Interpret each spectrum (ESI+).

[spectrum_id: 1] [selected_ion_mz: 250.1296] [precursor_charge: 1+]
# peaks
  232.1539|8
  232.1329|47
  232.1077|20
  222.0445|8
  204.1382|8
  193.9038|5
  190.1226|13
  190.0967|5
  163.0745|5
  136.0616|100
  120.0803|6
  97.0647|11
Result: Small ions: 136.0616 C5H6N5+, 120.0803 C8H10N+, 97.0647 C6H9O+. Possible markers: 136.0616 (protonated adenine). Eluted at 0.5 min.

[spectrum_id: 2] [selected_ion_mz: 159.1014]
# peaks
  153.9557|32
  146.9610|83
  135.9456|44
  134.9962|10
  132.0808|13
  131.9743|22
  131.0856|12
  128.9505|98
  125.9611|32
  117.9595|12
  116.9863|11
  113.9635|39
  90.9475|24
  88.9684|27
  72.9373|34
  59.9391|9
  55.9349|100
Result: Likely inorganic or metal-containing ion. Eluted at 1.1 min.

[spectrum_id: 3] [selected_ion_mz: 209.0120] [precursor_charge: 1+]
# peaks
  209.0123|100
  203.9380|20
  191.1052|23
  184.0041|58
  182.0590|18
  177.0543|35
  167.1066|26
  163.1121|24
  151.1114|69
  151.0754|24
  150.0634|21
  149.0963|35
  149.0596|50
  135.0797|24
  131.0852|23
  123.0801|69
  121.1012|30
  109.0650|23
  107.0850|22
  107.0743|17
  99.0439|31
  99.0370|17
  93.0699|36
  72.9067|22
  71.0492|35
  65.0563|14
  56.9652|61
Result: Small ions: 99.0439 C5H7O2+, 71.0492 C4H7O+. Eluted at 1.7 min.

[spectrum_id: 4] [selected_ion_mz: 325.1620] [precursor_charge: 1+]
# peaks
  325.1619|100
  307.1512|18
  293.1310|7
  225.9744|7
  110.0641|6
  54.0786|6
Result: The ion is C15H26NaO6+. Eluted at 1.3 min.

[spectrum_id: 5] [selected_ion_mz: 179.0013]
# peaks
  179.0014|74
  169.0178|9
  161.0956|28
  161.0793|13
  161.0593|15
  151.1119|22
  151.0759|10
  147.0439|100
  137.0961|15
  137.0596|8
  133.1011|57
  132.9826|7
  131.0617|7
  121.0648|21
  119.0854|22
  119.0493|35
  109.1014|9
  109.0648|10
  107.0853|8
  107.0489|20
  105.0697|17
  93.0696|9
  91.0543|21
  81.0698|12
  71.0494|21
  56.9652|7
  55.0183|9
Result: Small ions: 71.0494 C4H7O+, 55.0183 C3H3O+. Eluted at 1.7 min.

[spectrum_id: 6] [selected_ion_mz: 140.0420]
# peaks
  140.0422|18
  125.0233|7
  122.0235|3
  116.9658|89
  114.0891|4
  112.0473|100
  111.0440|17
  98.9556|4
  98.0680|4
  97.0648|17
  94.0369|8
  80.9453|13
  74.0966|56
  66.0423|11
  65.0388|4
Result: Tentative composition C7H7O3+. What was isolated is the M+1 isotope of that ion. Eluted at 1.1 min.

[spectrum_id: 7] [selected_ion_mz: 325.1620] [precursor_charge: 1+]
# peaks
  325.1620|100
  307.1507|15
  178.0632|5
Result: Ion C15H26NaO6+, likely [M+Na]+ of C15H26O6; structure open. A better scan would help confirm this. Eluted at 1.7 min.
Peak assignments: 178.0632 C10H10O3+•; 307.1507 C15H24NaO5+ (loss of H2O); 325.1620 precursor

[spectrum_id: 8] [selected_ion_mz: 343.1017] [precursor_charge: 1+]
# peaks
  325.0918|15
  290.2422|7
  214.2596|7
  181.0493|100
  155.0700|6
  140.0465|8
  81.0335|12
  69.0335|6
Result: Tentatively COc1cc(C(=O)OCC2OC(O)C(O)C(O)C2O)cc(OC)c1O or a related isomer (C15H20O10, [M+H-H2O]+). Class: Tannins. Eluted at 1.5 min.
Peak assignments: 69.0335 C4H5O+; 81.0335 C5H5O+; 155.0700 C8H11O3+; 181.0493 C9H9O4+; 325.0918 C15H17O8+ (loss of H2O)
Chance of each structure for C15H20O10 [M+H-H2O]+: COc1cc(C(=O)OCC2OC(O)C(O)C(O)C2O)cc(OC)c1O: 0.35; Benzoic acid + 1O, 2MeO, O-Hex, COc1cc(C(=O)OC2OC(CO)C(O)C(O)C2O)cc(OC)c1O: 0.05; not listed: 0.60

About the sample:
Source given for the study: environmental samples
Acquired on: Q Exactive
Method: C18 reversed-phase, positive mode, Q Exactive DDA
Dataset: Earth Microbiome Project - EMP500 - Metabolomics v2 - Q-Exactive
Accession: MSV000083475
